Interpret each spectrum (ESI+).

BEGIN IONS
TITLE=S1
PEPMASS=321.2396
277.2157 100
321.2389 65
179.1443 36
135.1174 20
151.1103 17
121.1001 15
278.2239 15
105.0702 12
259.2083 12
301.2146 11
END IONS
Ion formula probably C20H33O3+. Estimated probability 0.84. Observed at 7.9 min.
Peak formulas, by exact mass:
- 105.0702 = C8H9+
- 121.1001 = C9H13+
- 135.1174 = C10H15+
- 151.1103 = C10H15O+
- 179.1443 = C12H19O+
- 259.2083 = C18H27O+ (C2H6O2 lost)
- 277.2157 = C18H29O2+ (C2H4O lost)
- 321.2389 = precursor

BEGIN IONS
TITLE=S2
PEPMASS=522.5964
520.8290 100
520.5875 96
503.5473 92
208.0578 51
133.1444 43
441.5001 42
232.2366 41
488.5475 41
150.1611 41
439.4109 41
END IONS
Ion formula probably C36H76N+. A better scan would help confirm this. Observed at 11.3 min.

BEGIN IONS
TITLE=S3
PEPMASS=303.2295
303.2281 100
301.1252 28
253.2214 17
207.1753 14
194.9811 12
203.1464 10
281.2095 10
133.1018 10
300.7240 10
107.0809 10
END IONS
Ion formula probably C20H31O2+. A better scan would help confirm this. Observed at 9.2 min.

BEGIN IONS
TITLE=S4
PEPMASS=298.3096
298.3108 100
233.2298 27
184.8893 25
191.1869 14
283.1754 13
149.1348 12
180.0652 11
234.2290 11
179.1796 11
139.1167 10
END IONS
Ion formula probably C19H40NO+. Much of the strong signal is not assigned to this ion. Observed at 10.4 min.

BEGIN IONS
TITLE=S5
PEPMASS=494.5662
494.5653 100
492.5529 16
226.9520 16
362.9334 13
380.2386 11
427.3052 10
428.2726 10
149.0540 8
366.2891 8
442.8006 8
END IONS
Ion formula probably C34H72N+. Observed at 10.1 min.

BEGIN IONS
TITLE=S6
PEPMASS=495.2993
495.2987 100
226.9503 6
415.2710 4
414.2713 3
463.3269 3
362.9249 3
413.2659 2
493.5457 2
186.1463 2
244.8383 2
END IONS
Ion formula C29H45NaO3P+; adduct and structure open. This ion alone may not settle the call. Observed at 10.0 min.

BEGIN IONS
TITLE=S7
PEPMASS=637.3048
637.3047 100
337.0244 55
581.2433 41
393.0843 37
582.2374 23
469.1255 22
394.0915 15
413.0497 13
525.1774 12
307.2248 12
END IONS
Ion formula probably C33H51O8P2+. A better scan would help confirm this. Estimated probability 0.72. Observed at 8.5 min.
Possible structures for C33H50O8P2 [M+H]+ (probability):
- CC(C)(C)c1ccc(OP2(=O)OCC3(CO2)COP(=O)(Oc2ccc(C(C)(C)C)cc2C(C)(C)C)OC3)c(C(C)(C)C)c1, p=0.30
- other, p=0.70
Peak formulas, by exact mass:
- 307.2248 = C19H31O3+
- 393.0843 = C15H23O8P2+
- 525.1774 = C25H35O8P2+
- 581.2433 = C29H43O8P2+ (C4H8 lost)
- 637.3047 = precursor

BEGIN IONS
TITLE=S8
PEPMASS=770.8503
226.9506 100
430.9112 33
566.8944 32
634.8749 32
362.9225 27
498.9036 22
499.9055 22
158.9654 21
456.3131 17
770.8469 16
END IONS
Reads as salt cluster ion (C11H7O18F6Na10+). A better scan would help confirm this. Estimated probability 0.88. Observed at 10.8 min.

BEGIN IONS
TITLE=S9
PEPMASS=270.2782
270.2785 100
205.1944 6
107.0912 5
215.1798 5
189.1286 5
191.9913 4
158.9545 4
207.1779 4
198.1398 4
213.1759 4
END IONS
Ion formula probably C17H36NO+. A better scan would help confirm this. Observed at 9.6 min.

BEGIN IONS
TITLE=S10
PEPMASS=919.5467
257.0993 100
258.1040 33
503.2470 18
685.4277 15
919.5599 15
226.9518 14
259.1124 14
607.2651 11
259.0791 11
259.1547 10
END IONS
Ion formula probably C47H85O13P2+. A better scan would help confirm this. Estimated probability 0.73. Observed at 11.7 min.
Peak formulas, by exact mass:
- 226.9518 = C4H5O7P2+
- 257.0993 = C12H17O6+
- 259.1124 = C19H15O+
- 259.1547 = C13H23O5+
- 607.2651 = C24H49O13P2+

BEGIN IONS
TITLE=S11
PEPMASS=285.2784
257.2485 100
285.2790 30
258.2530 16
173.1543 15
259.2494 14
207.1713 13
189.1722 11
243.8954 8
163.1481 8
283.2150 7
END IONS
[M+H]+ of C18H36O2; a weak lead is ethyl hexadecanoate, CCCCCCCCCCCCCCCC(=O)OCC or something close to it. Likely class: Fatty Acyls. Estimated probability 0.57. Observed at 10.7 min.
Possible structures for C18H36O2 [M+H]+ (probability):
- ethyl hexadecanoate, CCCCCCCCCCCCCCCC(=O)OCC, p=0.57
- octyl decanoate, CCCCCCCCCC(=O)OCCCCCCCC, p=0.06
- other, p=0.37
Peak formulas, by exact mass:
- 173.1543 = C10H21O2+
- 257.2485 = C16H33O2+ (C2H4 lost)
- 285.2790 = precursor

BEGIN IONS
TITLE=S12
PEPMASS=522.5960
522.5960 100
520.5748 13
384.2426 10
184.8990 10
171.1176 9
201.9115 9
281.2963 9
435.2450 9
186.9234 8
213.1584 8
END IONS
Ion formula probably C36H76N+. A better scan would help confirm this. Observed at 10.1 min.

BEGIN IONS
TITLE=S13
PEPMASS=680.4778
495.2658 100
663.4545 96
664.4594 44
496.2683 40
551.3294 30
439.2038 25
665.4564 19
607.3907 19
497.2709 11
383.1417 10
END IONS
[M+NH4]+ of C42H63O4P, probably Tris(2,4-di-tert-butylphenyl)phosphate, CC(C)(C)c1ccc(OP(=O)(Oc2ccc(C(C)(C)C)cc2C(C)(C)C)Oc2ccc(C(C)(C)C)cc2C(C)(C)C)c(C(C)(C)C)c1. Likely class: Organic phosphoric acids and derivatives. Estimated probability 0.82. Observed at 11.7 min.
Possible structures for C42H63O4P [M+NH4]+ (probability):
- Tris(2,4-di-tert-butylphenyl)phosphate, CC(C)(C)c1ccc(OP(=O)(Oc2ccc(C(C)(C)C)cc2C(C)(C)C)Oc2ccc(C(C)(C)C)cc2C(C)(C)C)c(C(C)(C)C)c1, p=0.82
- other, p=0.18
Peak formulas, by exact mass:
- 383.1417 = C22H24O4P+
- 439.2038 = C26H32O4P+
- 495.2658 = C30H40O4P+
- 551.3294 = C34H48O4P+
- 607.3907 = C38H56O4P+ (C4H11N lost)
- 663.4545 = C42H64O4P+ (NH3 lost)

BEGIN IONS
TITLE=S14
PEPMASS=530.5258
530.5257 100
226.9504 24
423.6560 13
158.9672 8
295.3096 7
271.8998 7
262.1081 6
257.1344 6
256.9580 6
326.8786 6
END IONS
Ion formula probably C34H69NNaO+. This ion alone may not settle the call. Observed at 11.8 min.

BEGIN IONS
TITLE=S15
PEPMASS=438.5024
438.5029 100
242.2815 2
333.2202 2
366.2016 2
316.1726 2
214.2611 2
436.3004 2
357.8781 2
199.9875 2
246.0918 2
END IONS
Ion formula probably C30H64N+. A better scan would help confirm this. Observed at 10.6 min.

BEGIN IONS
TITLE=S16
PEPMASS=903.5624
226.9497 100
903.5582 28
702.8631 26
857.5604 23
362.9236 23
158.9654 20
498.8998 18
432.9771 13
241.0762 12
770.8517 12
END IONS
Ion formula probably C55H75N4O7+. A better scan would help confirm this. Much of the strong signal is not assigned to this ion. Observed at 11.8 min.

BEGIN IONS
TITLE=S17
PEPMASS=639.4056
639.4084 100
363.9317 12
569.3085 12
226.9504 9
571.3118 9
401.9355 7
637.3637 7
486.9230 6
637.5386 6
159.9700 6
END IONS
Ion formula probably C33H60NaO10+. A better scan would help confirm this. Observed at 11.6 min.

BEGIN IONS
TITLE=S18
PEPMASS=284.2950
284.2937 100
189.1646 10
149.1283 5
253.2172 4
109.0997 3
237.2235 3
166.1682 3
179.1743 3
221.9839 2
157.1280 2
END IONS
Ion formula probably C18H38NO+. A better scan would help confirm this. Observed at 10.1 min.

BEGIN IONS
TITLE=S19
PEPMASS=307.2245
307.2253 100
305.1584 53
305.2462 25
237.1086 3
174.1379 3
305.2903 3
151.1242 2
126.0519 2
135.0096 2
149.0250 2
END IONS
Ion formula probably C19H31O3+. A better scan would help confirm this. Observed at 9.9 min.

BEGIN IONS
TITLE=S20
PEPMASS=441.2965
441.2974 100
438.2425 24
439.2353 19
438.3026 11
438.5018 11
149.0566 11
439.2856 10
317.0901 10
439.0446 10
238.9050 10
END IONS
Ion formula probably C26H42NaO4+. A better scan would help confirm this. Observed at 11.9 min.

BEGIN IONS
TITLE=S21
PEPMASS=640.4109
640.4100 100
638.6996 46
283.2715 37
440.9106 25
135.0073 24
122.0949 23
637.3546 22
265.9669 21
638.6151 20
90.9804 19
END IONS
Ion formula probably C33H60NaO10+. What was isolated is the M+1 isotope of that ion. Observed at 11.5 min.

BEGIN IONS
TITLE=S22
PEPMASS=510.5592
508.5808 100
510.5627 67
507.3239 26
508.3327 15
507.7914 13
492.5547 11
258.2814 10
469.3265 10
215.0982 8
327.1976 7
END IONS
Ion formula probably C34H72NO+. A better scan would help confirm this. Much of the strong signal is not assigned to this ion. Observed at 11.1 min.

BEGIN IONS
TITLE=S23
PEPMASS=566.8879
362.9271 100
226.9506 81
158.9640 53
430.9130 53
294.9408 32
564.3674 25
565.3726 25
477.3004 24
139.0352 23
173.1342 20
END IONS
Reads as inorganic or metal-containing ion. A better scan would help confirm this. Estimated probability 0.71. Observed at 11.1 min.

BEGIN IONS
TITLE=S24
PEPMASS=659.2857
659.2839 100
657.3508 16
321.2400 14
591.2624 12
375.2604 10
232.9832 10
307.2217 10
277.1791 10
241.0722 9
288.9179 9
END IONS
Ion formula probably C33H50NaO8P2+. This ion alone may not settle the call. Estimated probability 0.60. Observed at 8.5 min.

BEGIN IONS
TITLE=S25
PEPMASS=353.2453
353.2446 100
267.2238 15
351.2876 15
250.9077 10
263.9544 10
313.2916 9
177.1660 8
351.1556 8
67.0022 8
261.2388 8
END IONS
Ion formula C22H34NaO2+; adduct and structure open. This ion alone may not settle the call. Observed at 9.3 min.

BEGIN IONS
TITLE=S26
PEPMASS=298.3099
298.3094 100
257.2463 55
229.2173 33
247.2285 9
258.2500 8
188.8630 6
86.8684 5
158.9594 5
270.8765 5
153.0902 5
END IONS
Ion formula probably C19H40NO+. Observed at 9.8 min.

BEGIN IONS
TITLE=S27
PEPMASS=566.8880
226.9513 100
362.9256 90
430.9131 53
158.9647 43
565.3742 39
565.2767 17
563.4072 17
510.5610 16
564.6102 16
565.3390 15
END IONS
Reads as inorganic or metal-containing ion. A better scan would help confirm this. Estimated probability 0.69. Observed at 12.0 min.

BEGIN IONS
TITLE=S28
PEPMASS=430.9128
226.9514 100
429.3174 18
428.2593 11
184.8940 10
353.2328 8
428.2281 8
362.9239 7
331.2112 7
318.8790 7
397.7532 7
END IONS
Reads as inorganic or metal-containing ion. A better scan would help confirm this. Estimated probability 0.63. Observed at 11.2 min.

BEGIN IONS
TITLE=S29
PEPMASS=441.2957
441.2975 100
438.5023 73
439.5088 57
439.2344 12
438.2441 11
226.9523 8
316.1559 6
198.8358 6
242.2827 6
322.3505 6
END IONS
Ion formula probably C26H42NaO4+. A better scan would help confirm this. Much of the strong signal is not assigned to this ion. Observed at 11.2 min.

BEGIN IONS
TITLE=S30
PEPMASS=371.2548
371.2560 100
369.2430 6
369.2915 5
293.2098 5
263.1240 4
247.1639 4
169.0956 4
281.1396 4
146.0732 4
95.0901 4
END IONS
Ion formula probably C22H36NaO3+. This ion alone may not settle the call. Observed at 8.4 min.

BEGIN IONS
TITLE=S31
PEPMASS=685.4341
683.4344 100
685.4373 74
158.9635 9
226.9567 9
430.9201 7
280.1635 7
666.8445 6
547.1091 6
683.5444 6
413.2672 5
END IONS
Ion formula C42H63NaO4P+; adduct and structure open. This ion alone may not settle the call. Observed at 11.9 min.

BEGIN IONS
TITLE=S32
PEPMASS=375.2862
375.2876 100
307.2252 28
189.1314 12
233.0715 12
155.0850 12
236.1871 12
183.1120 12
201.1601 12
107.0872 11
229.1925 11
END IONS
Ion formula probably C22H40NaO3+. This ion alone may not settle the call. Observed at 8.6 min.

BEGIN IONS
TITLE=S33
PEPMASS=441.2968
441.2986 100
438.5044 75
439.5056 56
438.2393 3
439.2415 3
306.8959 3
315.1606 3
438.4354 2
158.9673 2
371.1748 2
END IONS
Ion formula probably C26H42NaO4+. A better scan would help confirm this. Much of the strong signal is not assigned to this ion. Observed at 10.8 min.

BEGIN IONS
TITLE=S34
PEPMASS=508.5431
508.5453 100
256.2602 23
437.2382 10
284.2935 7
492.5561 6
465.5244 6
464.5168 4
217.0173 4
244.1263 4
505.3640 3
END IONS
Ion formula probably C34H70NO+. A better scan would help confirm this. Observed at 11.8 min.

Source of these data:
Source: Cyanobacteria
Mass spectrometer: maXis
Preparation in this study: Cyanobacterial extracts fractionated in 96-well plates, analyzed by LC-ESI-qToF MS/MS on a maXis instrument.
Method: LC-ESI-qToF MS/MS, maXis
Dataset: Cyanobacteria
